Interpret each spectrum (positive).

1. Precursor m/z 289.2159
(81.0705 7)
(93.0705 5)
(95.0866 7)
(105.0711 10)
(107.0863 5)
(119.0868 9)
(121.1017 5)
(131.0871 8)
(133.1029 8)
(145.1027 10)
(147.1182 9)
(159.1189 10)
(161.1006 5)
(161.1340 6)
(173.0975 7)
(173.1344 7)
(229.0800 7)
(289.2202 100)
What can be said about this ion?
Fragments with one fitting formula: 121.1017 C9H13+, 93.0705 C7H9+, 81.0705 C6H9+. tR 10.0 min. Energy setting: 32.

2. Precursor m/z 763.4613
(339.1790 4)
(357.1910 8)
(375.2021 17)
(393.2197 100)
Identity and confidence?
Ion formula probably C40H68NaO12+. This ion alone may not settle the call. tR 10.0 min. Energy setting: 32.
Peaks: 375.2021 C18H31O8+ | 357.1910 C18H29O7+ | 339.1790 C16H28NaO6+

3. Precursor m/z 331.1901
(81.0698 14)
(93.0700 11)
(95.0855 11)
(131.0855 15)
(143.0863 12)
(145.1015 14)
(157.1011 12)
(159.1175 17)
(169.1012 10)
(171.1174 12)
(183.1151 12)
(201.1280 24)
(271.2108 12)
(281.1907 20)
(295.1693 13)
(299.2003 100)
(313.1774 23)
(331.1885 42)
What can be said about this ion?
Composition C20H27O4+; not identified further. tR 9.9 min. Energy setting: 32.
Peaks: 331.1885 precursor | 295.1693 C20H23O2+ (loss of 2 H2O) | 201.1280 C14H17O+ (loss of C6H10O3) | 171.1174 C13H15+ (loss of C7H12O4) | 169.1012 C13H13+ (loss of C7H14O4) | 159.1175 C12H15+ (loss of C8H12O4) | 157.1011 C12H13+ (loss of C8H14O4) | 145.1015 C11H13+ (loss of C9H14O4) | 143.0863 C11H11+ (loss of C9H16O4) | 131.0855 C10H11+ | 95.0855 C7H11+ | 93.0700 C7H9+ | 81.0698 C6H9+

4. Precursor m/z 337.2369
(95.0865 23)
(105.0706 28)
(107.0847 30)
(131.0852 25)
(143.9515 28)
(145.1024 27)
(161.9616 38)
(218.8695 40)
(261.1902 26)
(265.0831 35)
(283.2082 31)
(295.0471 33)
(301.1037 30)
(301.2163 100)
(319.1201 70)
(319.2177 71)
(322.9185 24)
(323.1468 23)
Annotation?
Composition C20H33O4+; not identified further. Some main peaks are unassigned, so the spectrum may be mixed. The spectrum may be mixed. tR 10.1 min. Energy setting: 32.

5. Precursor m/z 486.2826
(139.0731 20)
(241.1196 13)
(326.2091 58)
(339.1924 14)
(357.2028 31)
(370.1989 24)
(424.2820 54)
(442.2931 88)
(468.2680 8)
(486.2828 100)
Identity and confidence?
Likely formula C26H41NO6 ([M+Na]+, ion C26H41NNaO6+). tR 10.0 min. Energy setting: 32.
Peaks: 486.2828 precursor | 442.2931 C25H41NNaO4+ (loss of CO2) | 424.2820 C25H39NNaO3+ (loss of CH2O3) | 370.1989 C20H29NNaO4+ (loss of C6H12O2) | 357.2028 C20H30NaO4+ (loss of C6H11NO2) | 339.1924 C20H28NaO3+ (loss of C6H13NO3) | 326.2091 C19H29NNaO2+ (loss of C7H12O4) | 241.1196 C14H18NaO2+ | 139.0731 C6H12NaO2+

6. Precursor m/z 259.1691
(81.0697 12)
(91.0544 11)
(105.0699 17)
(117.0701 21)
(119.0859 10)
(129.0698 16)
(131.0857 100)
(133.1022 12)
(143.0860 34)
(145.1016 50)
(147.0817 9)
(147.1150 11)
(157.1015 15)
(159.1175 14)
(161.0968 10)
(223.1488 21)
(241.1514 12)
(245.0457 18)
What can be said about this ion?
Ranked ion formulas (unconfirmed): C17H23O2+ (75% of fragment height). Assuming C17H23O2+: assigned ions: 223.1488 C17H19+, 161.0968 C11H13O+, 159.1175 C12H15+, 157.1015 C12H13+, 145.1016 C11H13+, 143.0860 C11H11+, 133.1022 C10H13+, 131.0857 C10H11+, 129.0698 C10H9+, 119.0859 C9H11+, 117.0701 C9H9+, 105.0699 C8H9+, 91.0544 C7H7+, 81.0697 C6H9+. Losses from the precursor: 2 H2O to 223.1488. tR 10.0 min. Energy setting: 32.

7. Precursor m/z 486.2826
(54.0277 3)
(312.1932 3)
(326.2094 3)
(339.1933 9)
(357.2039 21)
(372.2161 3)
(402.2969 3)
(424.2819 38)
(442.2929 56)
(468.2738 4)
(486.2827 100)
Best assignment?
Likely formula C26H41NO6 ([M+Na]+, ion C26H41NNaO6+). tR 9.9 min. Energy setting: 32.
Peaks: 486.2827 precursor | 468.2738 C26H39NNaO5+ (loss of H2O) | 442.2929 C25H41NNaO4+ (loss of CO2) | 424.2819 C25H39NNaO3+ (loss of CH2O3) | 402.2969 C23H41NNaO3+ (loss of C3O3) | 357.2039 C20H30NaO4+ (loss of C6H11NO2) | 339.1933 C20H28NaO3+ (loss of C6H13NO3) | 326.2094 C19H29NNaO2+ (loss of C7H12O4) | 312.1932 C18H27NNaO2+ (loss of C8H14O4)

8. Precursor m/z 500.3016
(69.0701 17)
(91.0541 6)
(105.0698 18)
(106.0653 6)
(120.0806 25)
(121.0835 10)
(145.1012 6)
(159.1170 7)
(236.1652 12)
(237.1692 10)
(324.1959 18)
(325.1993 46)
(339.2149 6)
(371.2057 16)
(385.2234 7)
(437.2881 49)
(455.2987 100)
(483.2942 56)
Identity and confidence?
Composition C29H42NO6+; not identified further. This scan alone may not settle the call. tR 9.9 min. Energy setting: 32.

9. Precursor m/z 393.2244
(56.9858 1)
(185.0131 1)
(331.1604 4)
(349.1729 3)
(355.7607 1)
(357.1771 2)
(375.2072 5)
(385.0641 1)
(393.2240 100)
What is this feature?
Composition C20H34NaO6+; not identified further. This scan alone may not settle the call. tR 10.0 min. Energy setting: 32.

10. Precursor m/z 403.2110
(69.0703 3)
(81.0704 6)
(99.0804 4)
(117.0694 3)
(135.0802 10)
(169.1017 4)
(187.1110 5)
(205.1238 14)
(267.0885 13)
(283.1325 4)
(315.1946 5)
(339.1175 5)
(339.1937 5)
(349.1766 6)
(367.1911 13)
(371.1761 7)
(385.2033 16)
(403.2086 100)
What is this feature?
Losses from the precursor: 2 H2O to 367.1911. Fragments with one fitting formula: 169.1017 C13H13+, 135.0802 C9H11O+, 117.0694 C9H9+, 99.0804 C6H11O+, 81.0704 C6H9+, 69.0703 C5H9+. tR 10.1 min. Energy setting: 32.

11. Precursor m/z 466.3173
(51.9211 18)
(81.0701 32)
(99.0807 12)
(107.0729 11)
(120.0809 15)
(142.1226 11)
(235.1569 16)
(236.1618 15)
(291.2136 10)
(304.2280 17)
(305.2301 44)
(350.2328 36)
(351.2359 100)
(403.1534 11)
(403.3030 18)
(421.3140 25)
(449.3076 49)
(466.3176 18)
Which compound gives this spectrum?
Ion formula probably C26H44NO6+. This scan alone may not settle the call. tR 10.0 min. Energy setting: 32.

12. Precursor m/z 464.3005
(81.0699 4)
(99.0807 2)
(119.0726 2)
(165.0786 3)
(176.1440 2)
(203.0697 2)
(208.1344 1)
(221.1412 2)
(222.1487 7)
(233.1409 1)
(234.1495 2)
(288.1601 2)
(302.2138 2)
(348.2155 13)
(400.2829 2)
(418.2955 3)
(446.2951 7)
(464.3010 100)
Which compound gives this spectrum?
Composition C26H42NO6+; not identified further. tR 10.1 min. Energy setting: 32.
Peaks: 464.3010 precursor | 418.2955 C25H40NO4+ (loss of CH2O2) | 288.1601 C17H22NO3+ (loss of C9H20O3) | 234.1495 C14H20NO2+ | 233.1409 C14H19NO2+• | 222.1487 C13H20NO2+ | 203.0697 C12H11O3+ | 176.1440 C12H18N+ | 165.0786 C9H11NO2+• | 119.0726 C8H9N+• | 99.0807 C6H11O+ | 81.0699 C6H9+

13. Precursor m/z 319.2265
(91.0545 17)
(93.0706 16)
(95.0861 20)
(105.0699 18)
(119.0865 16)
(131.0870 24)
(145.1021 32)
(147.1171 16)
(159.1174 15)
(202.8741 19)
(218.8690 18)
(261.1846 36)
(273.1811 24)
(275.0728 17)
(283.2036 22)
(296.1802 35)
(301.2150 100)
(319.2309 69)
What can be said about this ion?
Losses from the precursor: H2O to 301.2150. Fragments with one fitting formula: 159.1174 C12H15+, 147.1171 C11H15+, 105.0699 C8H9+, 95.0861 C7H11+, 91.0545 C7H7+. Often a marker: 91.0545 (benzyl or tropylium); isomers are possible. tR 10.1 min. Energy setting: 32.

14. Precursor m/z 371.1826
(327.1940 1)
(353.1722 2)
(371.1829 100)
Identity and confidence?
Likely formula C20H28O5 ([M+Na]+, ion C20H28NaO5+). This scan alone may not settle the call. tR 10.0 min. Energy setting: 32.
Peaks: 371.1829 precursor | 353.1722 C20H26NaO4+ (loss of H2O) | 327.1940 C19H28NaO3+ (loss of CO2)

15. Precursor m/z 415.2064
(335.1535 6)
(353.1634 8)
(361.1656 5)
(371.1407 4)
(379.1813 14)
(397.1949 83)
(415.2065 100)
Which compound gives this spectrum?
No annotation. tR 10.0 min. Energy setting: 32.

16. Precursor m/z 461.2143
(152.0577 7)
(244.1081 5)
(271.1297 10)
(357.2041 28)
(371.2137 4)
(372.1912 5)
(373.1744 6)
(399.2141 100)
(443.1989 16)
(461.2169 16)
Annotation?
Ion formula probably C23H34NaO8+. This ion alone may not settle the call. tR 10.1 min. Energy setting: 32.
Peaks: 461.2169 precursor | 399.2141 C22H32NaO5+ (loss of CH2O3) | 357.2041 C20H30NaO4+ (loss of C3H4O4) | 271.1297 C15H20NaO3+ (loss of C8H14O5)

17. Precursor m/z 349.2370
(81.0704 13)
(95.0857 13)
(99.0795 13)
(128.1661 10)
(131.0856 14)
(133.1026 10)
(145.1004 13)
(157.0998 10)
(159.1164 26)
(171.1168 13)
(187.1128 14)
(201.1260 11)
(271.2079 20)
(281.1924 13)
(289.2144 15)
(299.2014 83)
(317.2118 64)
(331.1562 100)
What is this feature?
Ion formula probably C21H33O4+. This scan alone may not settle the call. tR 10.0 min. Energy setting: 32.
Peaks: 317.2118 C20H29O3+ (loss of CH4O) | 299.2014 C20H27O2+ (loss of CH6O2) | 187.1128 C13H15O+ (loss of C8H18O3) | 171.1168 C13H15+ (loss of C8H18O4) | 159.1164 C12H15+ (loss of C9H18O4) | 145.1004 C11H13+ | 131.0856 C10H11+ | 95.0857 C7H11+ | 81.0704 C6H9+

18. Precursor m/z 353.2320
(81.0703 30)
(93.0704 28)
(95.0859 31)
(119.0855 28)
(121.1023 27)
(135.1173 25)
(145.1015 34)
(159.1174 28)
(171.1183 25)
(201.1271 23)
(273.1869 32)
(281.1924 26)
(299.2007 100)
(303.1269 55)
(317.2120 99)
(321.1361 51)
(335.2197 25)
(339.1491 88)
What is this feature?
Likely formula C20H32O5 ([M+H]+, ion C20H33O5+). tR 10.0 min. Energy setting: 32.
Peaks: 317.2120 C20H29O3+ (loss of 2 H2O) | 299.2007 C20H27O2+ (loss of 3 H2O) | 159.1174 C12H15+ (loss of C8H18O5) | 145.1015 C11H13+ | 135.1173 C10H15+ | 119.0855 C9H11+ | 95.0859 C7H11+ | 93.0704 C7H9+ | 81.0703 C6H9+

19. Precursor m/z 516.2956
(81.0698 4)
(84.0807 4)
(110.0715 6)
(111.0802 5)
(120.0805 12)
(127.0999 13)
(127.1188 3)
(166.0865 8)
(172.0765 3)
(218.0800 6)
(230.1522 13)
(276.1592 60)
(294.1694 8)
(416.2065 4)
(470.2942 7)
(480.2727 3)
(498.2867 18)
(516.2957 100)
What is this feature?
Ion formula probably C29H42NO7+. tR 9.9 min. Energy setting: 32.
Peaks: 516.2957 precursor | 498.2867 C29H40NO6+ (loss of H2O) | 416.2065 C23H30NO6+ (loss of C6H12O) | 294.1694 C16H24NO4+ | 276.1592 C16H22NO3+ | 172.0765 C11H10NO+ | 166.0865 C9H12NO2+ | 120.0805 C8H10N+ | 111.0802 C7H11O+ | 84.0807 C5H10N+ | 81.0698 C6H9+

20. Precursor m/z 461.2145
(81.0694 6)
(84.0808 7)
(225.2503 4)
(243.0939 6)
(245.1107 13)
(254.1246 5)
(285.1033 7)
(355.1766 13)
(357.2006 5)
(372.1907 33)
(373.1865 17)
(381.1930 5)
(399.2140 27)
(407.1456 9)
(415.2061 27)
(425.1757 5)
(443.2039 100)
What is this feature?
Losses from the precursor: H2O to 443.2039. Fragments with one fitting formula: 84.0808 C5H10N+, 81.0694 C6H9+. tR 9.9 min. Energy setting: 32.

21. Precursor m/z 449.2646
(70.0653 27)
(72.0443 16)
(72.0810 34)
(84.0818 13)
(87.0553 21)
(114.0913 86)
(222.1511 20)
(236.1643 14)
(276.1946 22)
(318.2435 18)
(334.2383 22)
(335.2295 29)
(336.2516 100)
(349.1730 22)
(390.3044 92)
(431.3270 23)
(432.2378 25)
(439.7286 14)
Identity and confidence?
Composition C24H37N2O6+; not identified further. This scan alone may not settle the call. tR 10.0 min. Energy setting: 32.

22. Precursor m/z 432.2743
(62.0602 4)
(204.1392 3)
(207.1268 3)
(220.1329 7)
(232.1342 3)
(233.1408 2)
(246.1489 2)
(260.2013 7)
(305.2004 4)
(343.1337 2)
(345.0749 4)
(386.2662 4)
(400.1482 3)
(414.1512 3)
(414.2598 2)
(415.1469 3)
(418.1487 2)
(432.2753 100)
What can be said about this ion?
Ion formula probably C25H38NO5+. tR 9.9 min. Energy setting: 32.
Peaks: 432.2753 precursor | 260.2013 C17H26NO+ (loss of C8H12O4) | 246.1489 C15H20NO2+ (loss of C10H18O3) | 233.1408 C14H19NO2+• | 232.1342 C14H18NO2+ | 220.1329 C13H18NO2+ | 204.1392 C13H18NO+ | 62.0602 C2H8NO+

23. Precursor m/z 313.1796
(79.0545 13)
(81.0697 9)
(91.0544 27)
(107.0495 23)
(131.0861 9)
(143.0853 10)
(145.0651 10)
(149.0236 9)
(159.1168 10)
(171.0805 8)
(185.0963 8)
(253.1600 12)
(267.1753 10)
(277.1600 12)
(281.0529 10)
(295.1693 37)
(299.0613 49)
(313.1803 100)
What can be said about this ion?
Losses from the precursor: H2O to 295.1693, CH2O2 to 267.1753. Fragments with one fitting formula: 159.1168 C12H15+, 143.0853 C11H11+, 131.0861 C10H11+, 107.0495 C7H7O+, 91.0544 C7H7+, 81.0697 C6H9+, 79.0545 C6H7+. Often a marker: 91.0544 (benzyl or tropylium); isomers are possible. tR 10.1 min. Energy setting: 32.

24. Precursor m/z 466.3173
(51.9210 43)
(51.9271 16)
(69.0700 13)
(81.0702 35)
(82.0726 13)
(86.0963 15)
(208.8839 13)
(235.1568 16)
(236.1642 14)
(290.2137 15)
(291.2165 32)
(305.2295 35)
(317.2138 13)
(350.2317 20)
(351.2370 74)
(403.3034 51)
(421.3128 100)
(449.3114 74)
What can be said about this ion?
Ion formula probably C26H44NO6+. This scan alone may not settle the call. tR 10.0 min. Energy setting: 32.

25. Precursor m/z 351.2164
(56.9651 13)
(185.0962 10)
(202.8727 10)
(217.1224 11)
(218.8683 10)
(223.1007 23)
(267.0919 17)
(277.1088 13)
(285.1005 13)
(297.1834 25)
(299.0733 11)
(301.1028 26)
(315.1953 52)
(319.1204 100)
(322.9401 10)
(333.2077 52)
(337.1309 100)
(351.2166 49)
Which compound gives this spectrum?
Likely formula C20H30O5 ([M+H]+, ion C20H31O5+). Some main peaks are unassigned, so the spectrum may be mixed. tR 10.1 min. Energy setting: 32.

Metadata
Species: Homo sapiens
Instrument: Thermo Q Exactive HF-X Orbitrap
Preparation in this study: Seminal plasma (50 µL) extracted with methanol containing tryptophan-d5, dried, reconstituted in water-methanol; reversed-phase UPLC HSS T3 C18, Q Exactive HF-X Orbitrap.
Birth outcome: Live birth
Material: seminal plasma
Clinical group: normal semen quality
Run details: seminal quality: NSQ
Data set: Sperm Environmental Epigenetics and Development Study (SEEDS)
